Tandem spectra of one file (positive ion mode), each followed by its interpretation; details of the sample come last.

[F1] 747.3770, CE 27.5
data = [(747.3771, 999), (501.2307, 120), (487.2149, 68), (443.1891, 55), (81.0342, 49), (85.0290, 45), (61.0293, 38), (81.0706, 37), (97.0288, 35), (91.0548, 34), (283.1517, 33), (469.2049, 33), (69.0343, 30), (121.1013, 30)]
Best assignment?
C34H60NaO16+; most likely C34H60O16 as [M+Na]+. No structure assigned. (p = 0.77).
Fragment ions: 61.0293 C2H5O2+; 69.0343 C4H5O+; 81.0342 C5H5O+; 81.0706 C6H9+; 85.0290 C4H5O2+; 91.0548 C7H7+; 97.0288 C5H5O2+; 121.1013 C9H13+; 283.1517 C13H24NaO5+; 443.1891 C19H32NaO10+; 469.2049 C21H34NaO10+; 487.2149 C21H36NaO11+; 501.2307 C22H38NaO11+; 747.3771 C34H60NaO16+ (precursor)

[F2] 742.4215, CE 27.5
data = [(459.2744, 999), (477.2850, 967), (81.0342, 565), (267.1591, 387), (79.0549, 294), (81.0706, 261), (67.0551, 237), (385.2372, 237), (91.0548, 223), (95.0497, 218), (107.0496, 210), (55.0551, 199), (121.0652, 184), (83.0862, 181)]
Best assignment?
Small ions: 121.0652 C8H9O+, 107.0496 C7H7O+, 95.0497 C6H7O+, 91.0548 C7H7+, 83.0862 C6H11+. No formula scored well. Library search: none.

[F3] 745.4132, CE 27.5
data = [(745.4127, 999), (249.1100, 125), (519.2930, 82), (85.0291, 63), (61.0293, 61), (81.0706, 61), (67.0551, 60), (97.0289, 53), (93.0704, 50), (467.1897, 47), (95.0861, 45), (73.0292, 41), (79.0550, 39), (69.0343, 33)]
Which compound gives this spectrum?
Small ions: 97.0289 C5H5O2+, 95.0861 C7H11+, 93.0704 C7H9+. No formula scored well. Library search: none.

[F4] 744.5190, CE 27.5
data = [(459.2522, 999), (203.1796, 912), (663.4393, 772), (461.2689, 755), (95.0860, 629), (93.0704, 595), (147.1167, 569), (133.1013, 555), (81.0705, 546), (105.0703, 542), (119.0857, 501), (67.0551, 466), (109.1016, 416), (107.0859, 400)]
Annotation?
Small ions: 147.1167 C11H15+, 133.1013 C10H13+, 119.0857 C9H11+, 109.1016 C8H13+, 107.0859 C8H11+, 105.0703 C8H9+, 95.0860 C7H11+, 93.0704 C7H9+. Formula candidates: C40H75NO9P+ (score 0.17, explains 77%). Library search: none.

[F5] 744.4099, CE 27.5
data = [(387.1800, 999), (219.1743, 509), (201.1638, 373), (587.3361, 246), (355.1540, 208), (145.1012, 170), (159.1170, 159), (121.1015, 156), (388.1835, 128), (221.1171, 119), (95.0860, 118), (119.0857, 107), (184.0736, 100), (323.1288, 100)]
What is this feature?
Small ions: 159.1170 C12H15+, 145.1012 C11H13+, 121.1015 C9H13+, 119.0857 C9H11+, 95.0860 C7H11+. Formula candidates: C44H58NO9+ (score 0.25, explains 93%). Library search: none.

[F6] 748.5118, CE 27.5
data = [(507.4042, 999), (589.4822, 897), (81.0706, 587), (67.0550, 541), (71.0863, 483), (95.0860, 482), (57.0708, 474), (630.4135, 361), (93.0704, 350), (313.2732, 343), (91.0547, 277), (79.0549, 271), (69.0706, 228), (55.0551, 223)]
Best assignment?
Tentatively the lipid PE 34:2;O2 (C39H74NO10P, [M+H]+). (p = 0.86).
Fragment ions: 55.0551 C4H7+; 57.0708 C4H9+; 67.0550 C5H7+; 69.0706 C5H9+; 71.0863 C5H11+; 79.0549 C6H7+; 81.0706 C6H9+; 91.0547 C7H7+; 93.0704 C7H9+; 95.0860 C7H11+; 507.4042 C31H55O5+; 589.4822 C37H65O5+; 630.4135 C33H61NO8P+

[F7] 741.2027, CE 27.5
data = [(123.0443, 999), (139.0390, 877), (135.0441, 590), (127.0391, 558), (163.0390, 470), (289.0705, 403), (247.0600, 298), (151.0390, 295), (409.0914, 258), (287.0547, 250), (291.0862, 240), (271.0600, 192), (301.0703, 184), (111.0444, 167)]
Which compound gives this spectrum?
C36H37O17+; most likely C36H36O17 as [M+H]+. No structure assigned. (p = 0.96).
Fragment ions: 111.0444 C6H7O2+; 123.0443 C7H7O2+; 127.0391 C6H7O3+; 135.0441 C8H7O2+; 139.0390 C7H7O3+; 151.0390 C8H7O3+; 163.0390 C9H7O3+; 247.0600 C13H11O5+; 271.0600 C15H11O5+; 287.0547 C15H11O6+; 289.0705 C15H13O6+; 291.0862 C15H15O6+; 301.0703 C16H13O6+; 409.0914 C22H17O8+
Possible structures for C36H36O17 [M+H]+ (probability): 7-O-Glucopyranosylcatechin-(4alpha->8)-catechin, OCC1OC(Oc2cc(O)c3c(c2)OC(c2ccc(O)c(O)c2)C(O)C3c2c(O)cc(O)c3c2OC(c2ccc(O)c(O)c2)C(O)C3)C(O)C(O)C1O, p=6%; OCC1OC(OC2C(c3ccc(O)c(O)c3)Oc3cc(O)cc(O)c3C2c2c(O)cc(O)c3c2OC(c2ccc(O)c(O)c2)C(O)C3)C(O)C(O)C1O, p=5%; other, p=89%

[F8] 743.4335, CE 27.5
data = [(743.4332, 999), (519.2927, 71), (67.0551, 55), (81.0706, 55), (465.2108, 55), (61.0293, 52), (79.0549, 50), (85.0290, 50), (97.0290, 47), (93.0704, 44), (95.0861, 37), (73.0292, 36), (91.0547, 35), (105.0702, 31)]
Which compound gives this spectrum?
Small ions: 105.0702 C8H9+, 97.0290 C5H5O2+, 95.0861 C7H11+, 93.0704 C7H9+, 91.0547 C7H7+, 85.0290 C4H5O2+. No formula scored well. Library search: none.

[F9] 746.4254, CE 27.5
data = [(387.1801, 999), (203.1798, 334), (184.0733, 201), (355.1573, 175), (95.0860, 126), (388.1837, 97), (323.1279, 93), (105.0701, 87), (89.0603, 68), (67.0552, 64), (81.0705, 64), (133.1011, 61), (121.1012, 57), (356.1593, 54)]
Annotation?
Small ions: 133.1011 C10H13+, 121.1012 C9H13+, 105.0701 C8H9+, 95.0860 C7H11+, 89.0603 C4H9O2+, 81.0705 C6H9+. No formula scored well. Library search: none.

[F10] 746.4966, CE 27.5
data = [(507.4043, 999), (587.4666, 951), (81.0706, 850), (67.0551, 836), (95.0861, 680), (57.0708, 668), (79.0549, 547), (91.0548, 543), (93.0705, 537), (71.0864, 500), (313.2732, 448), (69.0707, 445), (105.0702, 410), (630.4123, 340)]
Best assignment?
Tentative composition C39H73NO10P+. (p = 0.76).
Fragment ions: 57.0708 C4H9+; 67.0551 C5H7+; 69.0707 C5H9+; 71.0864 C5H11+; 79.0549 C6H7+; 81.0706 C6H9+; 91.0548 C7H7+; 93.0705 C7H9+; 95.0861 C7H11+; 105.0702 C8H9+; 507.4043 C31H55O5+; 587.4666 C37H63O5+; 630.4123 C33H61NO8P+

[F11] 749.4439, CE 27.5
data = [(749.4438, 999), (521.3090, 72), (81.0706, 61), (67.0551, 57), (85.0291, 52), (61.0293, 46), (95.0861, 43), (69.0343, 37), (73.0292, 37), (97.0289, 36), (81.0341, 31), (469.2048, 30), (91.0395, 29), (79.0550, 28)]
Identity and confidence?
C39H66NaO12+; most likely C39H66O12 as [M+Na]+. No structure assigned. (p = 0.80).
Fragment ions: 61.0293 C2H5O2+; 67.0551 C5H7+; 69.0343 C4H5O+; 73.0292 C3H5O2+; 79.0550 C6H7+; 81.0341 C5H5O+; 81.0706 C6H9+; 85.0291 C4H5O2+; 91.0395 C3H7O3+; 95.0861 C7H11+; 97.0289 C5H5O2+; 469.2048 C21H34NaO10+; 521.3090 C27H46NaO8+; 749.4438 C39H66NaO12+ (precursor)

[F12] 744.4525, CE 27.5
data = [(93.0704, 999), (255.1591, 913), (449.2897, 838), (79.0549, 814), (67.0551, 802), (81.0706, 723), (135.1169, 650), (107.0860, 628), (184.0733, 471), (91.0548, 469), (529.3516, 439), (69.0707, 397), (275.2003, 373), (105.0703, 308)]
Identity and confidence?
Small ions: 135.1169 C10H15+, 107.0860 C8H11+, 105.0703 C8H9+, 93.0704 C7H9+, 91.0548 C7H7+. Formula candidates: C38H66NO13+ (score 0.49, explains 68%). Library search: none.

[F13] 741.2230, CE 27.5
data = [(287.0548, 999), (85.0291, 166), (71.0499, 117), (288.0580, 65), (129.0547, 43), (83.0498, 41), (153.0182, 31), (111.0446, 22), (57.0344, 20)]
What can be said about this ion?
Tentatively CC1OC(Oc2c(-c3ccc(O)cc3)oc3cc(OC4OC(CO)C(O)C(O)C4OC4OC(C)C(O)C(O)C4O)cc(O)c3c2=O)C(O)C(O)C1O or a related isomer (C33H40O19, [M+H]+). Likely class: Flavonoids. (p = 0.53).
Fragment ions: 71.0499 C4H7O+; 83.0498 C5H7O+; 85.0291 C4H5O2+; 129.0547 C6H9O3+; 287.0548 C15H11O6+
Possible structures for C33H40O19 [M+H]+ (probability): Kaempferol-3-Glucoside-2''-Rhamnoside-7-Rhamnoside, CC1OC(Oc2cc(O)c3c(=O)c(OC4OC(CO)C(O)C(O)C4OC4OC(C)C(O)C(O)C4O)c(-c4ccc(O)cc4)oc3c2)C(O)C(O)C1O, p=16%; CC1OC(Oc2cc(O)c3c(=O)c(OC4OC(C)C(O)C(O)C4OC4OC(CO)C(O)C(O)C4O)c(-c4ccc(O)cc4)oc3c2)C(O)C(O)C1O, p=10%; CC1OC(Oc2c(-c3ccc(O)cc3)oc3cc(OC4OC(CO)C(O)C(O)C4OC4OC(C)C(O)C(O)C4O)cc(O)c3c2=O)C(O)C(O)C1O, p=9%; CC1OC(Oc2cc(O)c3c(=O)c(OC4OC(C)C(OC5OC(CO)C(O)C(O)C5O)C(O)C4O)c(-c4ccc(O)cc4)oc3c2)C(O)C(O)C1O, p=8%; other, p=57%

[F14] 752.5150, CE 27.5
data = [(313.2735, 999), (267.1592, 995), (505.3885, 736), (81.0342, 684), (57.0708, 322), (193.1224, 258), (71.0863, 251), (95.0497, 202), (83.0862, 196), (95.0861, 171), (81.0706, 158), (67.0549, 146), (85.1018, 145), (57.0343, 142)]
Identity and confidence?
Small ions: 95.0861 C7H11+, 95.0497 C6H7O+, 85.1018 C6H13+, 83.0862 C6H11+. Formula candidates: C42H76NO6P2+ (score 0.18, explains 72%). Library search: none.

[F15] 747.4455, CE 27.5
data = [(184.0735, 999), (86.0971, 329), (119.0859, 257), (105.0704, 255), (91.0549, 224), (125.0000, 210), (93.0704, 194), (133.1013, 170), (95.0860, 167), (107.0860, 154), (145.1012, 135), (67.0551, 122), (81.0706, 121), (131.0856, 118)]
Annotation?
Small ions: 145.1012 C11H13+, 133.1013 C10H13+, 131.0856 C10H11+, 119.0859 C9H11+, 107.0860 C8H11+, 105.0704 C8H9+, 95.0860 C7H11+, 93.0704 C7H9+, 91.0549 C7H7+, 86.0971 C5H12N+. No formula scored well. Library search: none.

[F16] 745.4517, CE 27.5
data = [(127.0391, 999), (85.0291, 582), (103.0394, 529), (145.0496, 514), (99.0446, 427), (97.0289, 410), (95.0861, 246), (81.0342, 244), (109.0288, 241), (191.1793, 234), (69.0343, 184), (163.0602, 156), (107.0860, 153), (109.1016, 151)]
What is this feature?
Tentative composition C42H65O11+. (p = 0.87).
Fragment ions: 69.0343 C4H5O+; 81.0342 C5H5O+; 85.0291 C4H5O2+; 95.0861 C7H11+; 97.0289 C5H5O2+; 99.0446 C5H7O2+; 103.0394 C4H7O3+; 107.0860 C8H11+; 109.0288 C6H5O2+; 109.1016 C8H13+; 127.0391 C6H7O3+; 145.0496 C6H9O4+; 163.0602 C6H11O5+; 191.1793 C14H23+

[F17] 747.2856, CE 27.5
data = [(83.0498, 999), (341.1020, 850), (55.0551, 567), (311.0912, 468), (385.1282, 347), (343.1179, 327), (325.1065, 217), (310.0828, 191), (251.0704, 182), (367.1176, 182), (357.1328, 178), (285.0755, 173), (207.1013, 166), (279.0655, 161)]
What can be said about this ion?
No formula scored well. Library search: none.

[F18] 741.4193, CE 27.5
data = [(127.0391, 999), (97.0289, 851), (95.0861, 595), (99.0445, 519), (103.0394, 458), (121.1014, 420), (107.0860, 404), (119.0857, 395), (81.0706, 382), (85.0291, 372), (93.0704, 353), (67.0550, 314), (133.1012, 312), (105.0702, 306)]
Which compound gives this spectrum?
Small ions: 133.1012 C10H13+, 127.0391 C6H7O3+, 121.1014 C9H13+, 119.0857 C9H11+, 107.0860 C8H11+, 105.0702 C8H9+, 103.0394 C4H7O3+, 99.0445 C5H7O2+, 97.0289 C5H5O2+, 95.0861 C7H11+, 93.0704 C7H9+, 85.0291 C4H5O2+. Formula candidates: C42H61O11+ (score 0.13, explains 87%). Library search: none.

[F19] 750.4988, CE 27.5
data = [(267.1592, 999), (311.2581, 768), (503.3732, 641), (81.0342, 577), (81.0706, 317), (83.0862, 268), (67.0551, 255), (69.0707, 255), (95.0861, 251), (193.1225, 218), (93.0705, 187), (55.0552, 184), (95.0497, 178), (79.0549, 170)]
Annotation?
Small ions: 95.0861 C7H11+, 95.0497 C6H7O+, 93.0705 C7H9+. Formula candidates: C42H74NO6P2+ (score 0.12, explains 72%). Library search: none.

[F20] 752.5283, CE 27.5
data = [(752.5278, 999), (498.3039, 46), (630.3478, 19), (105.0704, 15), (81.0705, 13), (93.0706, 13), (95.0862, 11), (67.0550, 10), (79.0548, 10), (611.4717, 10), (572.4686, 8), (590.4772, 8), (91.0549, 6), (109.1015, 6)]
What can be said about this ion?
Losses from the precursor: C6H10O5 to 590.4772. Small ions: 109.1015 C8H13+, 105.0704 C8H9+, 95.0862 C7H11+, 91.0549 C7H7+, 81.0705 C6H9+, 79.0548 C6H7+. No formula scored well. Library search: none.

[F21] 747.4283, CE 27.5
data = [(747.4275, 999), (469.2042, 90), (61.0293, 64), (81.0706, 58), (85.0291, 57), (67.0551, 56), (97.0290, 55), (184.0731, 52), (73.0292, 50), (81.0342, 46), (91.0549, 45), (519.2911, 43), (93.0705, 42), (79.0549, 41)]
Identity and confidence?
Small ions: 97.0290 C5H5O2+, 93.0705 C7H9+, 85.0291 C4H5O2+. No formula scored well. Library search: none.

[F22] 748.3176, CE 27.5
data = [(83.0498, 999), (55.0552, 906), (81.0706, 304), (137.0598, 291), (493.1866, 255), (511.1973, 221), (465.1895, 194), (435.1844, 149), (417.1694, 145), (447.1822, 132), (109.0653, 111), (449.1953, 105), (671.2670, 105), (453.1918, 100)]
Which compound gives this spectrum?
Tentative composition C37H50NO15+. (p = 0.81).
Fragment ions: 55.0552 C4H7+; 81.0706 C6H9+; 83.0498 C5H7O+; 109.0653 C7H9O+; 137.0598 C8H9O2+; 417.1694 C26H25O5+; 447.1822 C27H27O6+; 449.1953 C27H29O6+; 453.1918 C26H29O7+; 493.1866 C28H29O8+; 511.1973 C28H31O9+

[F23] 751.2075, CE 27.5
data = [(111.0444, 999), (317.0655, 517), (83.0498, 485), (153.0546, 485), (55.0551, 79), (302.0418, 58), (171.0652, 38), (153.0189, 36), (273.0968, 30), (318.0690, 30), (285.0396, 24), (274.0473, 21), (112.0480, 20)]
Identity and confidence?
Tentative composition C34H39O19+. Likely class: Flavonoids. (p = 0.81).
Fragment ions: 55.0551 C4H7+; 83.0498 C5H7O+; 111.0444 C6H7O2+; 153.0546 C8H9O3+; 317.0655 C16H13O7+

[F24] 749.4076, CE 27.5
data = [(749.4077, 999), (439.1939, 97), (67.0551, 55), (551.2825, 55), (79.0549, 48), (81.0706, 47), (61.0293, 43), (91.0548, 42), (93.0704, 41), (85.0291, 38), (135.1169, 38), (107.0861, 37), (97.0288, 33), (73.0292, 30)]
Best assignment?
Tentative composition C38H62NaO13+. (p = 0.63).
Fragment ions: 61.0293 C2H5O2+; 67.0551 C5H7+; 73.0292 C3H5O2+; 79.0549 C6H7+; 81.0706 C6H9+; 85.0291 C4H5O2+; 91.0548 C7H7+; 93.0704 C7H9+; 97.0288 C5H5O2+; 107.0861 C8H11+; 135.1169 C10H15+; 439.1939 C20H32NaO9+; 551.2825 C27H44NaO10+; 749.4077 C38H62NaO13+ (precursor)

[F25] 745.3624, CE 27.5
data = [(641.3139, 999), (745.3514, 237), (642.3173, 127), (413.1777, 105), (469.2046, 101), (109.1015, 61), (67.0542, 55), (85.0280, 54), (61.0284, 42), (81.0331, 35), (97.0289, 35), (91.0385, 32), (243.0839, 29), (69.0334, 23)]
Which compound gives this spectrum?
Small ions: 109.1015 C8H13+, 67.0542 C5H7+. No formula scored well. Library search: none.

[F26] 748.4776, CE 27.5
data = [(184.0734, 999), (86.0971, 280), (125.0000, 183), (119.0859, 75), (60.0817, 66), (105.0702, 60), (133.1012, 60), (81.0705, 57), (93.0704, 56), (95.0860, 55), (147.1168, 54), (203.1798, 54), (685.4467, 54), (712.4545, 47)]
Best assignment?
Tentatively the lipid PC 30:3;O3 (C38H70NO11P, [M+H]+). (p = 0.57).
Fragment ions: 60.0817 C3H10N+; 81.0705 C6H9+; 86.0971 C5H12N+; 93.0704 C7H9+; 95.0860 C7H11+; 105.0702 C8H9+; 119.0859 C9H11+; 125.0000 C2H6O4P+; 133.1012 C10H13+; 147.1168 C11H15+; 184.0734 C5H15NO4P+; 203.1798 C15H23+; 685.4467 C37H66O9P+ (loss of CH5NO2); 712.4545 C38H67NO9P+ (loss of 2 H2O)

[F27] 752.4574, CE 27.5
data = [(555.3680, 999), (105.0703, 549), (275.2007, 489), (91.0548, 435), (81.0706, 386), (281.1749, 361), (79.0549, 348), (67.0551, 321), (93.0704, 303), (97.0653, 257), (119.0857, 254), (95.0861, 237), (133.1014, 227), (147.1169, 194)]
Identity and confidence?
Tentative composition C40H66NO12+. (p = 0.58).
Fragment ions: 67.0551 C5H7+; 79.0549 C6H7+; 81.0706 C6H9+; 91.0548 C7H7+; 93.0704 C7H9+; 95.0861 C7H11+; 97.0653 C6H9O+; 105.0703 C8H9+; 119.0857 C9H11+; 133.1014 C10H13+; 147.1169 C11H15+; 275.2007 C18H27O2+; 281.1749 C16H25O4+; 555.3680 C34H51O6+

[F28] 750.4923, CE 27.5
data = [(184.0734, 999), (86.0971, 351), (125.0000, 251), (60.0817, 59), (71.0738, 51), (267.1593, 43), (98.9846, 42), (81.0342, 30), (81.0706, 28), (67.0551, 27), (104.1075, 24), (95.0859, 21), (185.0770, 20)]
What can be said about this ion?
Small ions: 86.0971 C5H12N+. Formula candidates: C38H73NO11P+ (score 0.28, explains 78%). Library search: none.

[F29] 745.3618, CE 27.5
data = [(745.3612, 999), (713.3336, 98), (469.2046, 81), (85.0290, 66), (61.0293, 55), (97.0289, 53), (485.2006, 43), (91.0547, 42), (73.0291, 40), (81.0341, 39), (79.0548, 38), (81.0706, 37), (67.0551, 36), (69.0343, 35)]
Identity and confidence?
Small ions: 97.0289 C5H5O2+, 91.0547 C7H7+, 85.0290 C4H5O2+, 81.0341 C5H5O+, 79.0548 C6H7+. No formula scored well. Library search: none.

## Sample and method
Species named by the depositors: Schisandra chinensis
Acquired on: Q Exactive
Data set: Reference metabolome of Schisandra chinensis, several tissues, redundant spectra removed
